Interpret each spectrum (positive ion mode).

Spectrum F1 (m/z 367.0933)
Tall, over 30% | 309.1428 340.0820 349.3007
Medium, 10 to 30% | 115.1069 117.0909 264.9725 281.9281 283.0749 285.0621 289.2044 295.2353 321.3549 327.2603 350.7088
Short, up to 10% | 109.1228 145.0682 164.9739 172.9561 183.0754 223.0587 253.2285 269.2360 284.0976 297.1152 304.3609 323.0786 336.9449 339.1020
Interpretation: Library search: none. No confident formula. Precursor loses HCN to 340.0820. Small ions: 117.0909 C6H13O2+. Retention 0.7 min.

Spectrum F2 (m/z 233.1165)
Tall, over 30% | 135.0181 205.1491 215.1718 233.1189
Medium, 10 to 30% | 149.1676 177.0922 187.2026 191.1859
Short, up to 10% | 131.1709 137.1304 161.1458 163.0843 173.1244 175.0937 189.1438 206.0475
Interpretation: The ion is C14H17O3+. A better scan would help confirm this. Much of the strong signal is not assigned to this ion. Retention 8.0 min.

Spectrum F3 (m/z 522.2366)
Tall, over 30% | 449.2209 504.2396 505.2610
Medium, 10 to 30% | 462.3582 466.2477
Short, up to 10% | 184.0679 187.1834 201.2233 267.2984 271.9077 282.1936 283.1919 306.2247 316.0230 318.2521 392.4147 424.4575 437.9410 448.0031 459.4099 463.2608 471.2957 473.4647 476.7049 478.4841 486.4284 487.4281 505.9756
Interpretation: Ion formula probably C32H32N3O4+. Confidence 0.66. Retention 11.4 min.
Annotated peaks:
449.2209 C30H29N2O2+ (C2H3NO2 lost)
466.2477 C30H32N3O2+ (C2O2 lost)

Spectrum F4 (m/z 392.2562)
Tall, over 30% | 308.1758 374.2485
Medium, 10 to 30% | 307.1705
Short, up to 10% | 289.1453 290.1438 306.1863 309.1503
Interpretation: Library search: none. Ranked ion formulas (unconfirmed): C26H34NO2+, score 0.83. Top candidate: [M+H]+ of C26H33NO2. Retention 13.7 min.

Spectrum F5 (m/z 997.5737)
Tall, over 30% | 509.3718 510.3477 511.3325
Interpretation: Ion formula probably C52H87N2O12S2+. What was isolated is the M+2 isotope of that ion. Confidence 0.58. Retention 15.6 min.

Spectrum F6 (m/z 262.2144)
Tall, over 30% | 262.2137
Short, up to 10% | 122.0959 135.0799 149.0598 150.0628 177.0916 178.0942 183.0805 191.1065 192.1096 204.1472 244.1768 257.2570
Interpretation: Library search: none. No confident formula. Small ions: 135.0799 C9H11O+, 122.0959 C8H12N+. Retention 17.0 min.

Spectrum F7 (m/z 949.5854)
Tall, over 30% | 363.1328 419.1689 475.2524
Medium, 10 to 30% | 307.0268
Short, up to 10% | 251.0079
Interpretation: Ion formula probably C56H87O8P2+. Another ion of the same compound would help confirm this. Confidence 0.71. Retention 19.2 min.
Annotated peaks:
251.0079 C4H13O8P2+
307.0268 C14H13O4P2+
363.1328 C12H29O8P2+

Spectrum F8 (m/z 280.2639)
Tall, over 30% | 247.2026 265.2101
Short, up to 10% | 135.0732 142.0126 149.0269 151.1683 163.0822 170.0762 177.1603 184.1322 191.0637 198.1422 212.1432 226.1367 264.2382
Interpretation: The ion is C18H34NO+. A better scan would help confirm this. Much of the strong signal is not assigned to this ion. Retention 23.6 min.

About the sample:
Organism or sample type: Homo sapiens
MS platform: LTQ Orbitrap Velos
Sample metadata: method: lipidomics, positive mode; material: Calu-3 2B4 cells; time: 12 hours; treatment: MERS-CoV delta16 mutant infection
Study: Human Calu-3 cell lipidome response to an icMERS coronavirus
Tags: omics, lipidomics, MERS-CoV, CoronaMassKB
